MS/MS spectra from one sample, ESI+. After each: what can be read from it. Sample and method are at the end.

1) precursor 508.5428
81.069 / 51 = C6H9+
83.084 / 46 = C6H11+
85.069 / 28
86.058 / 39
88.075 / 177 = C4H10NO+
95.086 / 70 = C7H11+
98.987 / 28
100.078 / 42
102.089 / 65
109.102 / 37 = C8H13+
114.058 / 28
256.262 / 216 = C16H34NO+
257.266 / 47
284.295 / 194 = C18H38NO+
285.299 / 55
337.274 / 36
339.292 / 72
508.543 / 1000 = precursor
Ion formula probably C34H70NO+. A better scan would help confirm this. Elutes at 4.6 min.
Ranked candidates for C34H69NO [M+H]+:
N-octadecylhexadecanamide, CCCCCCCCCCCCCCCCCCNC(=O)CCCCCCCCCCCCCCC, p=24%
N-hexadecyloctadecanamide, CCCCCCCCCCCCCCCCCC(=O)NCCCCCCCCCCCCCCCC, p=8%
not listed, p=68%

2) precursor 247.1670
93.069 / 60 = C7H9+
107.060 / 71 = C6H7N2+
122.029 / 44
124.088 / 1000 = C6H10N3+
125.086 / 51
126.095 / 58
137.077 / 43
148.088 / 197 = C8H10N3+ loss of C4H9N3
154.075 / 57
165.114 / 103 = C8H13N4+ loss of C4H6N2
Ion formula probably C12H19N6+. Elutes at 4.8 min.

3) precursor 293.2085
79.054 / 809 = C6H7+
81.034 / 559 = C5H5O+
81.070 / 1000 = C6H9+
91.053 / 733 = C7H7+
93.070 / 284 = C7H9+
95.084 / 458 = C7H11+
97.065 / 197 = C6H9O+
105.044 / 320
105.069 / 264 = C8H9+
107.048 / 323 = C7H7O+
109.099 / 247
121.061 / 278
123.080 / 171 = C8H11O+
135.080 / 183 = C9H11O+
135.118 / 228 = C10H15+
151.112 / 708 = C10H15O+
277.213 / 348
293.210 / 556 = precursor
Ion formula probably C18H29O3+. Elutes at 4.3 min.

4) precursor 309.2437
79.053 / 1000 = C6H7+
81.034 / 665 = C5H5O+
81.071 / 812 = C6H9+
83.049 / 284 = C5H7O+
84.089 / 201
91.053 / 293 = C7H7+
93.068 / 456
95.048 / 431 = C6H7O+
95.085 / 778 = C7H11+
105.042 / 364
107.046 / 397
107.085 / 260 = C8H11+
119.085 / 343 = C9H11+
131.083 / 193
133.104 / 213
149.096 / 193 = C10H13O+
156.076 / 226
225.026 / 205
Ion formula probably C19H33O3+. Elutes at 4.8 min.

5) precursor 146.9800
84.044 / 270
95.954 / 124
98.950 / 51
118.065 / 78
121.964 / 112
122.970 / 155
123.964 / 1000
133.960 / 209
Likely inorganic or metal-containing ion. Elutes at 4.6 min.

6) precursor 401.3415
79.054 / 316 = C6H7+
81.070 / 853 = C6H9+
95.084 / 663 = C7H11+
97.104 / 187
105.068 / 261 = C8H9+
107.087 / 458 = C8H11+
109.101 / 377 = C8H13+
121.099 / 248
131.085 / 352 = C10H11+
133.100 / 175 = C10H13+
135.116 / 175 = C10H15+
144.092 / 334
159.114 / 433
173.132 / 327 = C13H17+
175.111 / 299 = C12H15O+
365.322 / 225 = C27H41+ loss of 2 H2O
383.329 / 256 = C27H43O+ loss of H2O
401.341 / 1000 = precursor
Ion C27H45O2+, likely [M+H]+ of C27H44O2; structure open. Elutes at 4.3 min.
Ranked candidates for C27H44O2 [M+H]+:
7-Oxocholesterol, CC(C)CCCC(C)C1CCC2C3C(=O)C=C4CC(O)CCC4(C)C3CCC12C, p=17%
CC(C)CCCC(C)C1CCC2C3C(C=O)=C4CC(O)CCC4(C)C3CCC12C, p=9%
CCC(CCC(C)C1CCC2C1CCC1C3CCC(O)CC3=CC(=O)C12)C(C)C, p=8%
alfacalcidol, C=C1C(=CC=C2CCCC3(C)C2CCC3C(C)CCCC(C)C)CC(O)CC1O, p=8%
CC(C)CCCC(C)C1C=CC2C3CC=C4C(O)CCC(O)C4(C)C3CCC12C (in silico), p=3%
not listed, p=55%

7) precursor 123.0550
78.036 / 66
80.049 / 789 = C5H6N+ loss of HNCO
96.044 / 151 = C5H6NO+ loss of HCN
106.028 / 38 = C6H4NO+ loss of NH3
123.055 / 1000 = precursor
Likely Nicotinamide, NC(=O)c1cccnc1 (C6H6N2O, [M+H]+). Likely class: Pyridines and derivatives. Elutes at 5.1 min.
Ranked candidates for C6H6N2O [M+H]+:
Nicotinamide, NC(=O)c1cccnc1, p=90%
not listed, p=10%

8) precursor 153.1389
83.057 / 33
95.024 / 30
95.049 / 28
96.081 / 143 = C6H10N+ loss of C3H7N
107.069 / 37
125.107 / 65 = C7H13N2+ loss of C2H4
153.139 / 1000 = precursor
The ion is C9H17N2+. Likely class: Azepanes. A better scan would help confirm this. Elutes at 5.1 min.

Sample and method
Species: Mus musculus
Mass spectrometer: maXis
Health: uninfected control
Material: heart tissue
Dataset: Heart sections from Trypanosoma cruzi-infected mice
